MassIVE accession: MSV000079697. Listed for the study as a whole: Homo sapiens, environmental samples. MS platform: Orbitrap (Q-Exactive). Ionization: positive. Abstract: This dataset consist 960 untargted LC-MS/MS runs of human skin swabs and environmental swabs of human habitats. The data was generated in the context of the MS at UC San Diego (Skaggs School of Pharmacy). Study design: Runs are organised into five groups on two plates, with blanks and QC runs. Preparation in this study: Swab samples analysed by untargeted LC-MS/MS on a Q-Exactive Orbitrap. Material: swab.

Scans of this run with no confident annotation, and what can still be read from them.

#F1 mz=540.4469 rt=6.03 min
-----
83.0861|4 <C6H11+>
85.1017|17 <C6H13+>
87.0446|5 <C4H7O2+>
89.0602|100
90.0635|6
97.1016|5 <C7H13+>
117.0912|5 <C6H13O2+>
133.0859|57
134.0894|4
177.1120|17
221.1379|3
285.2785|6 <C18H37O2+>
327.2012|8 <C14H31O8+>
329.3045|4
447.3466|3
523.4202|12 <C28H59O8+ (NH3 lost)>
524.4239|5
-----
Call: Tentatively CCCCCCCCCCCCCCOCCOCCOCCOCCOCCOCCOCCO or a related isomer (C28H58O8, [M+NH4]+).
Chance of each structure for C28H58O8 [M+NH4]+: CCCCCCCCCCCCCCOCCOCCOCCOCCOCCOCCOCCO, p=53% | other, p=47%

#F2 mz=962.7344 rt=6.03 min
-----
87.0456|4
89.0612|4
97.1027|4
101.0965|11 <C6H13O+>
115.0760|6 <C6H11O2+>
115.1120|65 <C7H15O+>
116.1167|6
117.0913|42 <C6H13O2+>
173.1536|100 <C10H21O2+>
174.1569|11
175.1328|8 <C9H19O3+>
231.1949|9 <C13H27O3+>
233.1748|5 <C12H25O4+>
311.2995|3
447.3455|9 <C28H47O4+>
-----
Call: Ion formula probably C49H104NO16+.
Chance of each structure for C49H100O16 [M+NH4]+: CCCCOCC(C)OCC(C)OCC(C)OCC(C)OCC(C)OCC(C)OCC(C)OCC(C)OCC(C)OCC(C)OCC(C)OCC(C)OCC(C)OCC(C)OCC(C)O (in silico), p=13% | other, p=87%

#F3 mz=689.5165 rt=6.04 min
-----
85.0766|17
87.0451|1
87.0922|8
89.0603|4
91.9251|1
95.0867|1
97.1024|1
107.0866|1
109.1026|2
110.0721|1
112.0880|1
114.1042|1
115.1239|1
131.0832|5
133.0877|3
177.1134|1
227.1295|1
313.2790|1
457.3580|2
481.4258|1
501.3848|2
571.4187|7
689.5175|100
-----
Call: The ion is C36H74NaO10+. Another ion of the same compound would help confirm this.

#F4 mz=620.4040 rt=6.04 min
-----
83.0861|4 <C6H11+>
85.1017|16 <C6H13+>
87.0447|4 <C4H7O2+>
89.0602|100 <C4H9O2+>
90.0635|5
97.1016|5 <C7H13+>
117.0912|5 <C6H13O2+>
133.0860|61 <C6H13O3+>
134.0892|5
177.1121|20 <C8H17O4+>
221.1381|4
285.2784|8 <C18H37O2+>
327.2012|12 <C14H31O8+>
329.3047|6 <C20H41O3+>
523.4202|41 <C28H59O8+ (H3NO3S lost)>
524.4233|17
525.4258|3
540.4468|14
541.4493|6
-----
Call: Likely CCCCCCCCCCCCCCOCCOCCOCCOCCOCCOCCOCCOS(=O)(=O)O or a close isomer (C28H58O11S, [M+NH4]+). Likely class: Organic sulfuric acids and derivatives.
Chance of each structure for C28H58O11S [M+NH4]+: CCCCCCCCCCCCCCOCCOCCOCCOCCOCCOCCOCCOS(=O)(=O)O, p=71% | other, p=29%

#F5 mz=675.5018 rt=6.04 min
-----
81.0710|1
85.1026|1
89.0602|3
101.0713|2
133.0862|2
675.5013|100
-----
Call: Tentatively CCCCCCCCCCCCCCOCC(C)OCC(C)OCC(C)OCCOCCOCCOCCOCCOCCO or a related isomer (C35H72O10, [M+Na]+). Likely class: Organooxygen compounds. Another ion of the same compound would help confirm this.

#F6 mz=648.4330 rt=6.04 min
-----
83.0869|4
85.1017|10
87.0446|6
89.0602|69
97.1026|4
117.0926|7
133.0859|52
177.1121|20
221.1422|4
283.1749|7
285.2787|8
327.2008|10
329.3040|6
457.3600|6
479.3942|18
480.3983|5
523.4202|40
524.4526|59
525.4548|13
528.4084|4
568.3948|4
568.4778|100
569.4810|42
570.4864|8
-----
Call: Ion formula probably C33H62NO11+. The call may need more than this one scan.

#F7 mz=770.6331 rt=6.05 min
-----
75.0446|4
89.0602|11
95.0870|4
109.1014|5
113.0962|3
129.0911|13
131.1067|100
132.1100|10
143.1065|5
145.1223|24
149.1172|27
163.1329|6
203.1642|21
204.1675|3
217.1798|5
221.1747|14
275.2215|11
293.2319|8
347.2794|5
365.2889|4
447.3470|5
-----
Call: Small ions: 163.1329 C8H19O3+, 149.1172 C7H17O3+, 131.1067 C7H15O2+, 129.0911 C7H13O2+, 109.1014 C8H13+, 89.0602 C4H9O2+.

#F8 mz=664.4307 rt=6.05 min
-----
83.0861|4 <C6H11+>
85.1017|18 <C6H13+>
87.0446|9 <C4H7O2+>
89.0602|100 <C4H9O2+>
90.0636|4
97.1016|6 <C7H13+>
115.0769|4
117.0912|14 <C6H13O2+>
133.0860|64 <C6H13O3+>
134.0896|5
177.1120|22 <C8H17O4+>
221.1378|4 <C10H21O5+>
285.2789|10 <C18H37O2+>
329.3045|7 <C20H41O3+>
371.2269|8 <C16H35O9+>
383.1395|6
439.2028|9
440.2067|5
495.2658|14
496.2682|10
551.3295|8
552.3314|5
567.4463|37 <C30H63O9+ (H3NO3S lost)>
568.4509|14
584.4727|20
585.4749|8
607.3897|4
608.3936|4
-----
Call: C30H66NO12S+; most likely C30H62O12S as [M+NH4]+. No structure assigned.
Chance of each structure for C30H62O12S [M+NH4]+: CCCCCCCCCCCCCCOCCOCCOCCOCCOCCOCCOCCOCCOS(=O)(=O)O, p=50% | other, p=50%

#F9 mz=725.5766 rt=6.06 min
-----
75.0447|5 <C3H7O2+>
89.0602|13
95.0859|3
109.1015|5 <C8H13+>
113.0963|3
129.0910|14 <C7H13O2+>
131.1067|100 <C7H15O2+>
132.1118|6
143.1065|6 <C8H15O2+>
145.1222|20 <C8H17O2+>
149.1171|25 <C7H17O3+>
163.1327|4 <C8H19O3+>
203.1641|14 <C11H23O3+>
221.1746|10 <C11H25O4+>
275.2219|4
293.2321|5 <C15H33O5+>
447.3471|4
-----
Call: Ion formula probably C39H81O11+. Another ion of the same compound would help confirm this.

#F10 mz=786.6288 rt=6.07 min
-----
75.0453|4
87.0455|3
89.0602|13
91.0767|3
95.0870|4
109.1027|4
113.0977|3
129.0911|12 <C7H13O2+>
131.1067|100 <C7H15O2+>
132.1099|8
143.1069|7 <C8H15O2+>
145.1223|21 <C8H17O2+>
149.1173|30 <C7H17O3+>
163.1350|4
203.1641|24 <C11H23O3+>
204.1709|3
217.1827|5
221.1747|15 <C11H25O4+>
275.2220|9 <C15H31O4+>
293.2324|9 <C15H33O5+>
347.2775|5
365.2965|4
419.3451|3
447.3466|9
-----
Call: Tentatively CCCCCCCCCCCCCCOCC(C)OCC(C)OCC(C)OCC(C)OCC(C)OCCOCCOCCOCCOCCOCCO or a related isomer (C41H84O12, [M+NH4]+). Likely class: Organooxygen compounds. This scan alone may not settle the call.
Chance of each structure for C41H84O12 [M+NH4]+: CCCCCCCCCCCCCCOCC(C)OCC(C)OCC(C)OCC(C)OCC(C)OCCOCCOCCOCCOCCOCCO, p=10% | other, p=90%

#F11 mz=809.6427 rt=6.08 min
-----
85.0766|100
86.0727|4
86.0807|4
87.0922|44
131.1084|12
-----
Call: Small ions: 87.0922 C4H11N2+, 85.0766 C4H9N2+.

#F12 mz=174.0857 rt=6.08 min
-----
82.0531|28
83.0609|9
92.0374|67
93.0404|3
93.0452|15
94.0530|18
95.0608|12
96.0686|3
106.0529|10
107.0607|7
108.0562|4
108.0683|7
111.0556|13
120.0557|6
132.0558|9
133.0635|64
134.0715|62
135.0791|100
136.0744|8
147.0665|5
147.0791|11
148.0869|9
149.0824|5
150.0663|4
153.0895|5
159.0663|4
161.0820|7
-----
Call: Small ions: 111.0556 C5H7N2O+.

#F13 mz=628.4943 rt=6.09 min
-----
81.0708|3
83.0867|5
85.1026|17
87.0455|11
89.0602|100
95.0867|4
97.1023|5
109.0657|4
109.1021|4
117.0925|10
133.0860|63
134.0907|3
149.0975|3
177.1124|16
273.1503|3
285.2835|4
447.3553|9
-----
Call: Small ions: 133.0860 C6H13O3+, 89.0602 C4H9O2+. Often a marker: 133.0860 (polyethylene glycol unit), 89.0602 (polyethylene glycol unit); isomers are possible.

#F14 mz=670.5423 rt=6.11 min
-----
75.0447|4 <C3H7O2+>
89.0602|15
95.0872|3
109.1015|3
129.0910|14 <C7H13O2+>
131.1068|100 <C7H15O2+>
132.1102|8
133.0876|3
143.1065|5 <C8H15O2+>
145.1223|20 <C8H17O2+>
149.1172|29 <C7H17O3+>
163.1350|4
203.1641|21 <C11H23O3+>
217.1795|4
221.1747|12 <C11H25O4+>
275.2216|10 <C15H31O4+>
293.2319|8 <C15H33O5+>
347.2791|5 <C19H39O5+>
365.2883|5
447.3463|7
545.4026|11
546.4062|5
590.4288|5
-----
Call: Ion formula probably C35H76NO10+. This scan alone may not settle the call.

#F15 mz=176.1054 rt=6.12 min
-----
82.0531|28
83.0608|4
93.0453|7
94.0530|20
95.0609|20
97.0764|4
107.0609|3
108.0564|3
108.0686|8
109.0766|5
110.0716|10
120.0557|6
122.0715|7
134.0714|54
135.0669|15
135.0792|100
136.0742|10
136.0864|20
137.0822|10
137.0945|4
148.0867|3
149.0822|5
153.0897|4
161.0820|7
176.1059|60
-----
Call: Small ions: 149.0822 C7H9N4+, 137.0822 C6H9N4+, 136.0864 C7H10N3+, 135.0669 C6H7N4+, 134.0714 C7H8N3+, 122.0715 C6H8N3+, 120.0557 C6H6N3+, 110.0716 C5H8N3+.

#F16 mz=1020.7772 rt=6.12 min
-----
97.1027|4
101.0964|11 <C6H13O+>
115.0758|6 <C6H11O2+>
115.1120|59 <C7H15O+>
116.1167|4
117.0913|38 <C6H13O2+>
159.1399|4
173.1536|100 <C10H21O2+>
174.1572|10
175.1327|6 <C9H19O3+>
231.1954|10 <C13H27O3+>
233.1791|4
447.3484|8 <C28H47O4+>
448.3572|3
-----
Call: Ion formula probably C52H110NO17+.
Chance of each structure for C52H106O17 [M+NH4]+: CCCCOCC(C)OCC(C)OCC(C)OCC(C)OCC(C)OCC(C)OCC(C)OCC(C)OCC(C)OCC(C)OCC(C)OCC(C)OCC(C)OCC(C)OCC(C)OCC(C)O, p=48% | other, p=52%

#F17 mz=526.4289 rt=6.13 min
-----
85.0772|7
85.1024|18
87.0451|7 <C4H7O2+>
87.0928|7
89.0602|80
91.9266|5
109.1022|4 <C8H13+>
117.0920|4
129.0919|9 <C7H13O2+>
131.1068|100 <C7H15O2+>
132.1115|6
133.0861|52
145.1241|14
149.0979|4
149.1192|20
177.1145|20
195.1245|4
203.1641|24 <C11H23O3+>
209.1189|7
221.1784|5
263.7511|4
275.2249|6
283.1774|4
293.2350|5
327.2047|5
447.3556|6
509.4124|8
510.4191|5
-----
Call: Ion formula probably C27H60NO8+. This scan alone may not settle the call.

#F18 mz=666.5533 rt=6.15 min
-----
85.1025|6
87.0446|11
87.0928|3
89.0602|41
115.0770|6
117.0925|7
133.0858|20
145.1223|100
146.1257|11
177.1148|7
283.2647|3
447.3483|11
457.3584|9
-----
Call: Ranked ion formulas (unconfirmed): C36H76NO9+ (score 0.11, explains 52%). Small ions: 89.0602 C4H9O2+, 87.0446 C4H7O2+. Often a marker: 89.0602 (polyethylene glycol unit); isomers are possible.

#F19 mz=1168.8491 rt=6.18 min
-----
83.0861|4
85.1017|16 <C6H13+>
87.0446|24 <C4H7O2+>
89.0602|100 <C4H9O2+>
90.0635|4
97.1016|7 <C7H13+>
111.1172|4
117.0912|13 <C6H13O2+>
131.0705|6 <C6H11O3+>
133.0860|51 <C6H13O3+>
175.0965|3
177.1121|16 <C8H17O4+>
447.3470|3
-----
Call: Tentatively CCCCCCCCCCCCCCCCCCOCCOCCOCCOCCOCCOCCOCCOCCOCCOCCOCCOCCOCCOCCOCCOCCOCCOCCOCCOCCO or a related isomer (C58H118O21, [M+NH4]+).
Chance of each structure for C58H118O21 [M+NH4]+: CCCCCCCCCCCCCCCCCCOCCOCCOCCOCCOCCOCCOCCOCCOCCOCCOCCOCCOCCOCCOCCOCCOCCOCCOCCOCCO, p=53% | other, p=47%
